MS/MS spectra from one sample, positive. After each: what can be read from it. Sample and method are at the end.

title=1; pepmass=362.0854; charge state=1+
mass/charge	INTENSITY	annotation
60.081	4	C3H10N+
85.029	18	C4H5O2+
86.097	3
93.070	3
107.086	8	C8H11+
119.086	4	C9H11+
121.101	5	C9H13+
137.096	4	C9H13O+
149.096	8	C10H13O+
165.091	4	C10H13O2+
167.107	8	C10H15O2+
181.011	3
185.071	17
186.053	100	C9H9NNaO2+
187.056	4
199.022	14	C6H8NaO6+
216.143	3
362.086	14	precursor
//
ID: Ion C15H17NNaO8+, likely [M+Na]+ of C15H17NO8; structure open. Class: Organooxygen compounds. Confidence 0.80. It comes off at 2.0 min.

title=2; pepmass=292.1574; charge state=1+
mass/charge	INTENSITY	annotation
60.081	11	C3H10N+
75.027	6	C3H7S+
85.029	15	C4H5O2+
89.042	100	C4H9S+
103.058	6	C5H11S+
130.086	5	C6H12NO2+
131.053	5	C6H11OS+
144.102	2
145.050	2
185.081	5	C9H13O4+
233.084	7	C10H17O4S+ (C3H9N lost)
274.144	4
292.157	75	precursor
//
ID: Best ion formula, uncertain: C13H26NO4S+. This scan alone may not settle the call. Confidence 0.77. It comes off at 2.0 min.

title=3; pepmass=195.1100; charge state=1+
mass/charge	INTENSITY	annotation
93.070	8	C7H9+
95.049	13	C6H7O+
105.034	100	C7H5O+ (C3H10N2O lost)
106.037	16
107.086	6	C8H11+ (C2H4N2O2 lost)
121.029	18	C7H5O2+ (C3H10N2 lost)
123.092	19	C7H11N2+ (C3H4O2 lost)
131.086	5
135.044	9	C8H7O2+ (C2H8N2 lost)
135.081	9	C9H11O+ (CH4N2O lost)
135.117	10
136.076	5	C8H10NO+ (C2H5NO lost)
138.066	9
149.108	89	C9H13N2+ (CH2O2 lost)
162.055	10
177.055	10
177.103	42	C10H13N2O+ (H2O lost)
195.113	62	precursor
//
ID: Ion C10H15N2O2+, likely [M+H]+ of C10H14N2O2; structure open. Confidence 0.85. It comes off at 2.1 min.

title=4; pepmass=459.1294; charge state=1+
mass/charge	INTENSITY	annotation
182.050	63	C6H8N5S+
208.029	100	C7H6N5OS+
209.032	3
327.087	53	C11H15N6O4S+ (piece *n1cnc2c(NC(=O)NC(C(=O)O)C(C)O)nc(SC)nc21)
328.090	2
//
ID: Likely CSc1nc(NC(=O)NC(C(=O)O)C(C)O)c2ncn(C3OC(CO)C(O)C3O)c2n1 (C16H22N6O8S, [M+H]+). Confidence 0.74. It comes off at 2.1 min.
Chance of each structure for C16H22N6O8S [M+H]+: CSc1nc(NC(=O)NC(C(=O)O)C(C)O)c2ncn(C3OC(CO)C(O)C3O)c2n1: 0.74 | other: 0.26

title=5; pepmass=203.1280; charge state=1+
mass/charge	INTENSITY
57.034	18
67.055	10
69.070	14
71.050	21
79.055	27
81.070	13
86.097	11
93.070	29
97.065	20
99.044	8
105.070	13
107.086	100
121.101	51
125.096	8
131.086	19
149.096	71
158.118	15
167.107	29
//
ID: Neutral losses: 2 H2O to 167.107, 3 H2O to 149.096. By mass alone: 158.118 C8H16NO2+, 86.097 C5H12N+, 81.070 C6H9+, 71.050 C4H7O+, 69.070 C5H9+, 67.055 C5H7+, 57.034 C3H5O+. No confident formula. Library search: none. It comes off at 2.1 min.

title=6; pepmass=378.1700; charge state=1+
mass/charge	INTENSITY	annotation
70.029	16	C3H4NO+
86.097	11	C5H12N+
104.053	9	C4H10NS+
107.049	8	C7H7O+
107.086	7	C8H11+
121.101	6	C9H13+
154.050	15	C7H8NO3+
167.107	16	C10H15O2+
171.077	100	C7H11N2O3+
185.117	9	C10H17O3+
202.087	6	C12H12NO2+
203.068	6
205.098	8	C11H13N2O2+
219.080	30	C8H15N2O3S+
233.093	17	C12H13N2O3+
247.075	12	C9H15N2O4S+
261.087	17
332.161	9
//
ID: Best ion formula, uncertain: C15H28N3O6S+. Confidence 0.51. It comes off at 2.1 min.

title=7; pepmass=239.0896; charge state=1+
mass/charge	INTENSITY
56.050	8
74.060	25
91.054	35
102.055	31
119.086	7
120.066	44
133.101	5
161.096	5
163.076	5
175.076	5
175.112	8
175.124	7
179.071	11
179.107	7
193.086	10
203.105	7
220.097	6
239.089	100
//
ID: Composition C10H16NaO5+; not identified further. Another ion of the same compound would help confirm this. It comes off at 2.1 min.

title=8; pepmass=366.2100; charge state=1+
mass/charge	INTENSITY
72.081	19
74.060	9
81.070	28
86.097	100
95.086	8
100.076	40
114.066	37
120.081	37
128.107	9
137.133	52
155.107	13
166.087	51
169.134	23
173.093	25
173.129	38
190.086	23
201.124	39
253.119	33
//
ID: By mass alone: 137.133 C10H17+, 120.081 C8H10N+, 95.086 C7H11+, 86.097 C5H12N+, 81.070 C6H9+, 74.060 C3H8NO+, 72.081 C4H10N+. Often a marker: 120.081 (phenylalanine immonium), 86.097 (leucine or isoleucine immonium); isomers are possible. No confident formula. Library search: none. It comes off at 2.1 min.

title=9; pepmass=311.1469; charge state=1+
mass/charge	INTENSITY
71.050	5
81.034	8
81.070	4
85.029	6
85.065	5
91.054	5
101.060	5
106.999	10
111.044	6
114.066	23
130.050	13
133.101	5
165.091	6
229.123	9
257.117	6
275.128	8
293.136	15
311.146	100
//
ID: Neutral losses: H2O to 293.136. By mass alone: 133.101 C10H13+, 130.050 C5H8NO3+, 101.060 C5H9O2+, 91.054 C7H7+, 85.065 C5H9O+, 85.029 C4H5O2+, 81.070 C6H9+, 81.034 C5H5O+, 71.050 C4H7O+. Often a marker: 91.054 (benzyl or tropylium); isomers are possible. No confident formula. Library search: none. It comes off at 2.1 min.

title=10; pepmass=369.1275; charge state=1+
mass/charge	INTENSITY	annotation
85.029	3
114.066	6
130.065	65	C9H8N+
131.069	2
145.029	5	C9H5O2+
176.071	100	C10H10NO2+
177.055	20	C10H9O3+
177.074	4
192.102	4
193.050	13	C10H9O4+
193.084	4
194.081	4
194.118	3
//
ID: Ion C16H21N2O8+, likely [M+NH4]+ of C16H17NO8; structure open. Confidence 0.77. It comes off at 2.1 min.
Chance of each structure for C16H17NO8 [M+NH4]+: Indolylacetylglucuronide, O=C(Cc1c[nH]c2ccccc12)OC1OC(C(=O)O)C(O)C(O)C1O: 0.13 | O=C(O)Cc1cn(C2OC(C(=O)O)C(O)C(O)C2O)c2ccccc12 (in silico): 0.04 | other: 0.83

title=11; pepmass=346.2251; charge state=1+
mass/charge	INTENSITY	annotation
60.081	17	C3H10N+
76.040	8	C2H6NO2+
81.070	27	C6H9+
85.029	28	C4H5O2+
86.097	21	C5H12N+
97.101	8	C7H13+
99.081	25	C6H11O+
107.086	17	C8H11+
125.096	34	C8H13O+
143.107	32	C8H15O2+
167.107	9	C10H15O2+
171.117	9	C13H15+
185.118	13	C10H17O3+
187.144	8
189.128	9	C13H17O+
217.123	14	C14H17O2+
293.138	7
346.223	100	precursor
//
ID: Ion C17H32NO6+, likely [M+H]+ of C17H31NO6; structure open. Class: Fatty Acyls. Confidence 0.77. It comes off at 2.2 min.

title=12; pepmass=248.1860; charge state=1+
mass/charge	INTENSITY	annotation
60.045	95	C2H6NO+
67.055	18	C5H7+
81.070	28	C6H9+
83.086	18	C6H11+
84.045	72	C4H6NO+
91.054	80	C7H7+
93.070	22	C7H9+
95.086	19	C7H11+
102.055	31	C4H8NO2+
129.066	39
130.050	37	C5H8NO3+
133.101	23	C10H13+
136.076	44	C8H10NO+
182.154	18	C11H20NO+ (CH6O3 lost)
194.154	49	C12H20NO+ (3 H2O lost)
212.165	44	C12H22NO2+ (2 H2O lost)
230.175	67	C12H24NO3+ (H2O lost)
248.186	100	precursor
//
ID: A weak lead: SPB 12:1;O4, C12H25NO4, [M+H]+. Confidence 0.56. It comes off at 2.2 min.

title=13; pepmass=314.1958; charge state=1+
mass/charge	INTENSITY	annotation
60.081	11	C3H10N+
67.055	12	C5H7+
85.029	11	C4H5O2+
88.040	6	C3H6NO2+
93.070	7	C7H9+
111.081	100	C7H11O+
126.037	23
130.050	13	C5H8NO3+
141.048	14
143.064	15
162.022	10
183.059	12
185.075	12
213.070	9
255.123	7	C13H19O5+ (C3H9N lost)
268.154	6	C14H22NO4+ (C2H6O lost)
272.106	10
314.196	80	precursor
//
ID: Best ion formula, uncertain: C16H28NO5+. This scan alone may not settle the call. Confidence 0.69. It comes off at 2.2 min.

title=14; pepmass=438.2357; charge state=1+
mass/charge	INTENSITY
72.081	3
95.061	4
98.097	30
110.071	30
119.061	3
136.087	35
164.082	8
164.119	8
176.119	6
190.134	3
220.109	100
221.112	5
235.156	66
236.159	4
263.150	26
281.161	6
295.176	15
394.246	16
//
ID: Neutral losses: CO2 to 394.246, C8H13NO5 to 235.156. By mass alone: 98.097 C6H12N+. No confident formula. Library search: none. It comes off at 2.2 min.

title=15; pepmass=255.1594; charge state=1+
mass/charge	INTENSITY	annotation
71.050	54	C4H7O+
81.070	40	C6H9+
93.070	44	C7H9+
105.034	72	C7H5O+
105.070	34	C8H9+
107.086	33	C8H11+
131.086	41	C10H11+
135.081	43	C9H11O+
149.096	30	C10H13O+
159.117	28	C12H15+ (C2H8O4 lost)
168.048	54
191.071	35
191.107	35	C12H15O2+ (C2H8O2 lost)
201.128	30	C14H17O+ (3 H2O lost)
209.097	100
219.102	58
219.138	58	C14H19O2+ (2 H2O lost)
237.149	86	C14H21O3+ (H2O lost)
//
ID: Composition C14H23O4+; not identified further. Confidence 0.99. It comes off at 2.2 min.

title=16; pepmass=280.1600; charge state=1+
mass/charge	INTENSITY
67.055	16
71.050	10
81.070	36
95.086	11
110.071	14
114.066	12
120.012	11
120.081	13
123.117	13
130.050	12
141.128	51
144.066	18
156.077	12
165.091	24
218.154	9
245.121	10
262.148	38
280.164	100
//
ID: By mass alone: 71.050 C4H7O+, 67.055 C5H7+. No confident formula. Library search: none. It comes off at 2.2 min.

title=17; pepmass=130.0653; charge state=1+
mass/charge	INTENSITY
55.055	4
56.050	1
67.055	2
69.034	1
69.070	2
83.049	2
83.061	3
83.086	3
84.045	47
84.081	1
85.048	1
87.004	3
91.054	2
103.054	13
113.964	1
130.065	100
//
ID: Composition C9H8N+; not identified further. Another ion of the same compound would help confirm this. It comes off at 2.2 min.

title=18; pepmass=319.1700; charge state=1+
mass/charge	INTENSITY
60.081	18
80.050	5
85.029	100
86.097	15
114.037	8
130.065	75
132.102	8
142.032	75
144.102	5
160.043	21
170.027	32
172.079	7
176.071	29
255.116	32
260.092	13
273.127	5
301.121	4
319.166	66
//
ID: By mass alone: 130.065 C9H8N+, 86.097 C5H12N+, 85.029 C4H5O2+, 80.050 C5H6N+, 60.081 C3H10N+. Often a marker: 130.065 (indole methylene), 86.097 (leucine or isoleucine immonium), 85.029 (the acylcarnitine marker); isomers are possible. No confident formula. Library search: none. It comes off at 2.2 min.

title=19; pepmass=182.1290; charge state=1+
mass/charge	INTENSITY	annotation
81.070	1	C6H9+
93.070	1
105.034	1
106.037	2
112.112	2	C7H14N+ (C2H2N2O lost)
119.086	1
121.101	1
124.051	1	C5H6N3O+ (C4H10 lost)
126.066	14	C5H8N3O+ (C4H8 lost)
137.096	1
139.074	18	C6H9N3O+•
140.082	7	C6H10N3O+ (C3H6 lost)
154.134	1	C8H16N3+ (CO lost)
182.129	100	precursor
//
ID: Ion C9H16N3O+, likely [M+H]+ of C9H15N3O; structure open. Confidence 0.86. It comes off at 2.2 min.

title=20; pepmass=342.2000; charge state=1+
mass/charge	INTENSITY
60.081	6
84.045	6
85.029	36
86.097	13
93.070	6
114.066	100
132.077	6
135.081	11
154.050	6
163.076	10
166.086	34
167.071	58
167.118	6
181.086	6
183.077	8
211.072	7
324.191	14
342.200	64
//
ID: Neutral losses: H2O to 324.191. By mass alone: 93.070 C7H9+, 86.097 C5H12N+, 85.029 C4H5O2+, 84.045 C4H6NO+, 60.081 C3H10N+. Often a marker: 85.029 (the acylcarnitine marker); isomers are possible. Candidate ion formulas, none certain: C14H29N3NaO5+ (96% of fragment height). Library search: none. It comes off at 2.2 min.

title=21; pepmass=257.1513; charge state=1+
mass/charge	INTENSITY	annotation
55.055	9	C4H7+
83.061	8	C4H7N2+
83.086	19	C6H11+
84.045	22	C4H6NO+
85.029	5	C4H5O2+
101.071	11	C4H9N2O+
111.081	22	C7H11O+
116.071	8	C5H10NO2+
128.107	13	C7H14NO+
129.066	25	C5H9N2O2+
130.050	100	C5H8NO3+
133.101	5	C10H13+
147.077	34	C5H11N2O3+
175.112	6
193.086	5	C11H13O3+ (CH8N2O lost)
221.118	6
240.123	11	C12H18NO4+ (NH3 lost)
257.150	18	precursor
//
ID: Ion C12H21N2O4+, likely [M+H]+ of C12H20N2O4; structure open. Class: Carboxylic acids and derivatives. Confidence 0.72. It comes off at 2.2 min.
Chance of each structure for C12H20N2O4 [M+H]+: N(2)-[(2E)-3-methylhex-2-enoyl]-glutamine, CCCC(C)=CC(=O)NC(CCC(N)=O)C(=O)O: 0.17 | 5-amino-2-(hept-2-enoylamino)-5-oxopentanoic acid, CCCCC=CC(=O)NC(CCC(N)=O)C(=O)O (in silico): 0.06 | other: 0.77

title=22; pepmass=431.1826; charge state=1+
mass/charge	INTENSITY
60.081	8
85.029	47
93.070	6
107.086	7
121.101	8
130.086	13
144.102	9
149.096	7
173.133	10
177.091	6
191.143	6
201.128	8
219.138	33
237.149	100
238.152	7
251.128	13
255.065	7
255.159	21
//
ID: By mass alone: 173.133 C13H17+, 121.101 C9H13+, 107.086 C8H11+, 93.070 C7H9+, 85.029 C4H5O2+, 60.081 C3H10N+. Often a marker: 85.029 (the acylcarnitine marker); isomers are possible. Candidate ion formulas, none certain: C22H27N2O7+ (100% of fragment height). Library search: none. It comes off at 2.3 min.

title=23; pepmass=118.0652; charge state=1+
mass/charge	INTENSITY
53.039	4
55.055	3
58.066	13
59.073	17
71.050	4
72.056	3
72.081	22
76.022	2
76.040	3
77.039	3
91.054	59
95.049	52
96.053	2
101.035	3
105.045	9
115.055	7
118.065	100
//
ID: Composition C8H8N+; not identified further. It comes off at 2.3 min.

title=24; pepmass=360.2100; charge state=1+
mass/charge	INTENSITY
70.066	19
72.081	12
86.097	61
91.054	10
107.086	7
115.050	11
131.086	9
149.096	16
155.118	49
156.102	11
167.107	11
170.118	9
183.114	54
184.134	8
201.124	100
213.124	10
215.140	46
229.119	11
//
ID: By mass alone: 131.086 C10H11+, 115.050 C4H7N2O2+, 107.086 C8H11+, 91.054 C7H7+, 86.097 C5H12N+, 72.081 C4H10N+, 70.066 C4H8N+. Often a marker: 86.097 (leucine or isoleucine immonium), 70.066 (proline immonium); isomers are possible. No confident formula. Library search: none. It comes off at 2.3 min.

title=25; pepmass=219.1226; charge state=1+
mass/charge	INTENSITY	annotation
67.055	8	C5H7+
91.054	15	C7H7+
93.070	15	C7H9+
95.086	32	C7H11+
105.070	8	C8H9+
109.101	22	C8H13+
119.086	65	C9H11+
131.086	9
137.096	100	C9H13O+ (CH6O4 lost)
147.081	13	C10H11O+ (H8O4 lost)
155.107	18	C9H15O2+ (CH2O2 + H2O lost)
159.117	21
165.091	61	C10H13O2+ (3 H2O lost)
173.133	11
183.102	20	C10H15O3+ (2 H2O lost)
183.118	8
201.113	19	C10H17O4+ (H2O lost)
201.129	10
//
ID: Tentatively 4-hydroxydecanedioic acid, O=C(O)CCCCCC(O)CCC(=O)O or a related isomer (C10H18O5, [M+H]+). Class: Hydroxy acids and derivatives. Confidence 0.67. It comes off at 2.3 min.
Chance of each structure for C10H18O5 [M+H]+: Hydroxysebacic acid, O=C(O)CCCCCCC(O)CC(=O)O: 0.30 | 4-hydroxydecanedioic acid, O=C(O)CCCCCC(O)CCC(=O)O: 0.05 | 5-Hydroxysebacate, O=C(O)CCCCC(O)CCCC(=O)O: 0.05 | 2-Hydroxydecanedioic acid, O=C(O)CCCCCCCC(O)C(=O)O: 0.03 | other: 0.57

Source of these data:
Organism: Homo sapiens
MS platform: Q Exactive
Material: urine
Extract: methanol
Method: C18 positive ESI, Q Exactive
Clinical group: healthy
Title: Amerindians UrbanizationGradient
